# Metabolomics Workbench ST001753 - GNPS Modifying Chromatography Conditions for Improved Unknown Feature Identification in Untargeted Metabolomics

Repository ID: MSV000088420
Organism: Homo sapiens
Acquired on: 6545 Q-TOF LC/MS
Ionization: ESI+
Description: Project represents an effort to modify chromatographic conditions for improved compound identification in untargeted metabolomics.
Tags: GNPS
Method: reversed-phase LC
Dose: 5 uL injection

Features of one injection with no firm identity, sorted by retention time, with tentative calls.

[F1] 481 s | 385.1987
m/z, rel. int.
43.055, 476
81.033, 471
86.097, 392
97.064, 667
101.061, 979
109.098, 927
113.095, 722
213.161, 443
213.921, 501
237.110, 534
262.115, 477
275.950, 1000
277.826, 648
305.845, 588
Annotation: Low-mass fragments fit 86.097 C5H12N+, 43.055 C3H7+. Commonly read as 86.097 (leucine or isoleucine immonium), though other structures fit. No confident formula. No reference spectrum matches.

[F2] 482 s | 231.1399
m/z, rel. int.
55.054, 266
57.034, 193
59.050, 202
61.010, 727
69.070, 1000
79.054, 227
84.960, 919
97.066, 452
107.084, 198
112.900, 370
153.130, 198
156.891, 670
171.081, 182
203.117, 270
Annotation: Low-mass fragments fit 69.070 C5H9+, 57.034 C3H5O+, 55.054 C4H7+. No confident formula. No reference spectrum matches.

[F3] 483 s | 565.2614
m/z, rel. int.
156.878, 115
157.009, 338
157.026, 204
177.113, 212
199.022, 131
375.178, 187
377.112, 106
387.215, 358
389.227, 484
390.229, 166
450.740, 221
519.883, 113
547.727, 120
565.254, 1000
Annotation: Ion formula probably C27H42NaO11+. Confidence 0.62.
Peaks:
  157.009 C4H6NaO5+
  157.026 C8H6NaO2+
  199.022 C8H7O6+
  387.215 C23H31O5+
  389.227 C21H34NaO5+
  565.254 C27H42NaO11+ (precursor)

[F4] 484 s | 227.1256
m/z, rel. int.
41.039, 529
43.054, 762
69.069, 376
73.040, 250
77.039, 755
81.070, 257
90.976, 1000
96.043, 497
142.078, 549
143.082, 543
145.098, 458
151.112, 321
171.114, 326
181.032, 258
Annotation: Ion formula probably C10H20NaO4+. This spectrum alone may not be enough to confirm it. Confidence 0.62.
Peaks:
  41.039 C3H5+
  43.054 C3H7+
  69.069 C5H9+
  77.039 C6H5+
  81.070 C6H9+

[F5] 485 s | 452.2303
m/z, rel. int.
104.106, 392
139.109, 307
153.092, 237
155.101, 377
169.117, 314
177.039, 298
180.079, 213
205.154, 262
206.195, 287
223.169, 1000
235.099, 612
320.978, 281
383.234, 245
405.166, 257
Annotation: Low-mass fragments fit 104.106 C5H14NO+. Commonly read as 104.106 (choline), though other structures fit. No confident formula. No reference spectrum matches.

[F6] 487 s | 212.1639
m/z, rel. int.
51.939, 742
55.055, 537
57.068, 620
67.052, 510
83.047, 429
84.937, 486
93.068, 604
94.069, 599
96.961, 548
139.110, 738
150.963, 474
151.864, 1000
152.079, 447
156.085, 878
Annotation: Ion formula probably C12H22NO2+. Some main peaks are unassigned, so the spectrum may be mixed.

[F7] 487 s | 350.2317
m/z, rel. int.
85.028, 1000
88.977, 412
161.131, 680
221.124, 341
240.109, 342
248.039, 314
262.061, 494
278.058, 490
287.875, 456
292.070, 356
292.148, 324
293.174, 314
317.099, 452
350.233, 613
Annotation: Ion formula probably C20H32NO4+. Some main peaks are unassigned, so the spectrum may be mixed.

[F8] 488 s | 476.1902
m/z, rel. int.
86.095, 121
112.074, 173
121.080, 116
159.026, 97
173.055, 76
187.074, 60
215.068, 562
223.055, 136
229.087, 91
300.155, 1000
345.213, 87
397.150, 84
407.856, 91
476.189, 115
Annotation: Mass differences fit C6H8O6 to 300.155. Low-mass fragments fit 86.095 C5H12N+. No confident formula. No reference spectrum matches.

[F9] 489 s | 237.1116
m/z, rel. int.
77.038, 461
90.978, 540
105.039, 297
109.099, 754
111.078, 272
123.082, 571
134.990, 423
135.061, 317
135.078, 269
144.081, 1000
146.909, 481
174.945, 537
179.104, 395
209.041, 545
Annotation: Ion formula probably C13H17O4+. This spectrum alone may not be enough to confirm it. Some main peaks are unassigned, so the spectrum may be mixed.

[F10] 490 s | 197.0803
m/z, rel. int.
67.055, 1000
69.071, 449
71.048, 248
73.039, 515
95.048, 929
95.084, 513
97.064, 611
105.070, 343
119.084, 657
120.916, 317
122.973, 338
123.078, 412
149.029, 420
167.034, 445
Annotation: Likely formula C10H12O4 ([M+H]+, ion C10H13O4+). Confidence 0.83.
Ranked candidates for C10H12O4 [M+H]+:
  Cantharidin, CC12C(=O)OC(=O)C1(C)C1CCC2O1 (43%)
  something else (57%)
Peaks:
  67.055 C5H7+
  71.048 C4H7O+
  95.048 C6H7O+
  95.084 C7H11+
  97.064 C6H9O+
  105.070 C8H9+
  119.084 C9H11+

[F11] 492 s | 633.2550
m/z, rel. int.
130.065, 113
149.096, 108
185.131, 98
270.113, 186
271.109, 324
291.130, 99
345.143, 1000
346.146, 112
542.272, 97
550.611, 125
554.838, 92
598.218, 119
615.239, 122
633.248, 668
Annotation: Mass differences fit H2O to 615.239. Low-mass fragments fit 149.096 C10H13O+, 130.065 C9H8N+. No confident formula. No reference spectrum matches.

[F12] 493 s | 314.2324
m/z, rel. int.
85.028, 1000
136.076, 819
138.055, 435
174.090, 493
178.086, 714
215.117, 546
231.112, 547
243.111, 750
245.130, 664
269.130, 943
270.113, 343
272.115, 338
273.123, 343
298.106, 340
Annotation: Ion formula probably C17H32NO4+. Some main peaks are unassigned, so the spectrum may be mixed.

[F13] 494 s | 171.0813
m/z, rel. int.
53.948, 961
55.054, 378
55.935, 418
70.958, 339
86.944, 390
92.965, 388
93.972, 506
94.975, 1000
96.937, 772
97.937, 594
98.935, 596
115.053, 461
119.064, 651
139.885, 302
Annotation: No confident formula. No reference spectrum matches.

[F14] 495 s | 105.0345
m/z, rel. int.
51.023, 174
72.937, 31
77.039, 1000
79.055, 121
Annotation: Ion formula probably C7H5O+. Confidence 0.80.
Peaks:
  51.023 C4H3+
  77.039 C6H5+

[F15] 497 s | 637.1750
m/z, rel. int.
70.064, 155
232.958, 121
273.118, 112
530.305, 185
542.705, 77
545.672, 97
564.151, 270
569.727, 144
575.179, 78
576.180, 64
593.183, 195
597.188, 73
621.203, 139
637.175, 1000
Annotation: Mass differences fit CO2 to 593.183. Low-mass fragments fit 70.064 C4H8N+. Commonly read as 70.064 (proline immonium), though other structures fit. No confident formula. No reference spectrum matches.

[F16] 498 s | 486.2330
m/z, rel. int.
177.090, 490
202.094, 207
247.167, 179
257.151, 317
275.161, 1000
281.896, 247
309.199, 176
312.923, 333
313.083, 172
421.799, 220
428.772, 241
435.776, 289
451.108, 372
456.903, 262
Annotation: Ion formula probably C23H36NO10+. Some main peaks are unassigned, so the spectrum may be mixed.

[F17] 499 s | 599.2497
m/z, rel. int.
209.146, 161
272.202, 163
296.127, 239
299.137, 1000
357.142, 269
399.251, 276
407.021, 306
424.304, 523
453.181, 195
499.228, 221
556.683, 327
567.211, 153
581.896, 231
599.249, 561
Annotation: Ion formula probably C33H35N4O7+. A better scan would help confirm this.

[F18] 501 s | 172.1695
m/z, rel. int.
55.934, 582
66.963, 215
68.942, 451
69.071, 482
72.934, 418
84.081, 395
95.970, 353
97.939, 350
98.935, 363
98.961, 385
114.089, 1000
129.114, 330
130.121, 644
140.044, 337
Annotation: Likely formula C10H21NO ([M+H]+, ion C10H22NO+). Some main peaks are unassigned, so the spectrum may be mixed.

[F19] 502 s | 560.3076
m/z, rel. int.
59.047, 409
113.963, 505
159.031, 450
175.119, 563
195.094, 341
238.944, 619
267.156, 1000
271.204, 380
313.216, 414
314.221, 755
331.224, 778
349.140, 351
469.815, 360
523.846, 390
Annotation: Ion formula probably C27H46NO11+.

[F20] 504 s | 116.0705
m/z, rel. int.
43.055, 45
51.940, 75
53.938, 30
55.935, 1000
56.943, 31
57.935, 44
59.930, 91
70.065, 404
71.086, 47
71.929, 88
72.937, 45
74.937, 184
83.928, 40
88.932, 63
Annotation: Composition C5H10NO2+; not identified further. Some main peaks are unassigned, so the spectrum may be mixed.

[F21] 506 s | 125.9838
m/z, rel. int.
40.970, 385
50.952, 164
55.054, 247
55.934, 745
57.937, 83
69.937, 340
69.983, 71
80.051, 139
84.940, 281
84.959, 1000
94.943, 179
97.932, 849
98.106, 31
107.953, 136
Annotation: Reads as inorganic or metal-containing ion. Confidence 0.80.

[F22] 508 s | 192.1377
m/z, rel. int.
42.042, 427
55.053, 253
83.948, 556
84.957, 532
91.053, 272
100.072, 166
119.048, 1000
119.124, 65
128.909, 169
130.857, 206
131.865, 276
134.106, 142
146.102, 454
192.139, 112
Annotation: Composition C12H18NO+; not identified further. Some main peaks are unassigned, so the spectrum may be mixed.

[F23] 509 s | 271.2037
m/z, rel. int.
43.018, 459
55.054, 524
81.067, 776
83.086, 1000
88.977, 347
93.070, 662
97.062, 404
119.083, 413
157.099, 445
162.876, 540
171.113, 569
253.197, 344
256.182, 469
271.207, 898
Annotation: Low-mass fragments fit 93.070 C7H9+, 83.086 C6H11+, 55.054 C4H7+, 43.018 C2H3O+. No confident formula. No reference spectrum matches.

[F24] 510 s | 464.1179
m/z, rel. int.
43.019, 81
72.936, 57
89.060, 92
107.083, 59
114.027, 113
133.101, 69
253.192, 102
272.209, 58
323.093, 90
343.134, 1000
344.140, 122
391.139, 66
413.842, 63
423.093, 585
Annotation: Low-mass fragments fit 133.101 C10H13+, 89.060 C4H9O2+, 43.019 C2H3O+. No confident formula. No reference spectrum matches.

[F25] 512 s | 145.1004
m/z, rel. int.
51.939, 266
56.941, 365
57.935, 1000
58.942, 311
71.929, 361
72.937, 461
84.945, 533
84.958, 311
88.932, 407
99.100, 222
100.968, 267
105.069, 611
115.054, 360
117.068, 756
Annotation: Ion formula probably C11H13+. May be an in-source fragment. Some main peaks are unassigned, so the spectrum may be mixed.

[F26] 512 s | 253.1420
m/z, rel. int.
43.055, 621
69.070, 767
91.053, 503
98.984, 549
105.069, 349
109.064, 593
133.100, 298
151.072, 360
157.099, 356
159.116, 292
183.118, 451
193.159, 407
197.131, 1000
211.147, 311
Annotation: Ion formula probably C14H21O4+. This spectrum alone may not be enough to confirm it.

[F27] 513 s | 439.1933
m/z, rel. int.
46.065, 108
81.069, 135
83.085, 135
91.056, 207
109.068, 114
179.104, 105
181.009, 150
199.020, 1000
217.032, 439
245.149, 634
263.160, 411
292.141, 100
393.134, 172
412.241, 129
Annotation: Ion formula probably C20H32NaO9+. Confidence 0.85.
Peaks:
  81.069 C6H9+
  83.085 C6H11+
  181.009 C6H6NaO5+
  199.020 C6H8NaO6+
  245.149 C14H22NaO2+
  263.160 C14H24NaO3+

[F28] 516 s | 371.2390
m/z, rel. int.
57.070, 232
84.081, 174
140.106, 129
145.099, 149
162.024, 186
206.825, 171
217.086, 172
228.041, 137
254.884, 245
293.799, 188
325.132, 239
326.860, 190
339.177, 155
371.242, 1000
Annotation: Low-mass fragments fit 84.081 C5H10N+, 57.070 C4H9+. Commonly read as 84.081 (lysine or pipecolate immonium), though other structures fit. No confident formula. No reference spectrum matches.

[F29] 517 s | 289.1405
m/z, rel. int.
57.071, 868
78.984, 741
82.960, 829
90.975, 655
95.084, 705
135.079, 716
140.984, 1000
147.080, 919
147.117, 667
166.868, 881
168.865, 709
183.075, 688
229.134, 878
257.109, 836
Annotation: Low-mass fragments fit 147.117 C11H15+. No confident formula. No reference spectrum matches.
